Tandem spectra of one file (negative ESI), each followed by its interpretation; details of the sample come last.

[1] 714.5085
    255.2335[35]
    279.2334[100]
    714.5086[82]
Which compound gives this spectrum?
Probably PE 34:2, C39H74NO8P, as [M-H]-.
Fragment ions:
714.5086 C39H73NO8P- precursor
279.2334 C18H31O2-
255.2335 C16H31O2-

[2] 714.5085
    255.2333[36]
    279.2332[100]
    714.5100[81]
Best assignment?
Probably PE 34:2, C39H74NO8P, as [M-H]-.
Fragment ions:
714.5100 C39H73NO8P- precursor
279.2332 C18H31O2-
255.2333 C16H31O2-

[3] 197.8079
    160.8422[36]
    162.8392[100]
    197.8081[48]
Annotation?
Reads as inorganic or metal-containing ion. A better scan would help confirm this.

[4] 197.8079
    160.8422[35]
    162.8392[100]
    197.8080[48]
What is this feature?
Reads as inorganic or metal-containing ion. A better scan would help confirm this.

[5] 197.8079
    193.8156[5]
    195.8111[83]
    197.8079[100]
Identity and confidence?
Reads as inorganic or metal-containing ion. A better scan would help confirm this.

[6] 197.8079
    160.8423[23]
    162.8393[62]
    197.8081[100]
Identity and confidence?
Reads as inorganic or metal-containing ion. A better scan would help confirm this.

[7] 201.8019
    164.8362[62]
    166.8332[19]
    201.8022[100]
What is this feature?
Reads as inorganic or metal-containing ion. A better scan would help confirm this.

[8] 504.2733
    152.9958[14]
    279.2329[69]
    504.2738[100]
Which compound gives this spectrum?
Likely formula C24H44NO8P ([M-H]-, ion C24H43NO8P-). Likely class: Glycerophospholipids.
Fragment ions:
504.2738 C24H43NO8P- precursor
279.2329 C18H31O2-
152.9958 C3H6O5P-
Chance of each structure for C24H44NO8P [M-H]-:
CCCCCC=CCC=CCCCCCCCC(=O)OCC(O)COP(=O)(O)OCCNC=O (in silico), p=0.18
CCCCC=CCC=CCCCCCCCC(=O)NCCOP(=O)(O)OCC(O)COC(C)=O, p=0.06
other, p=0.76
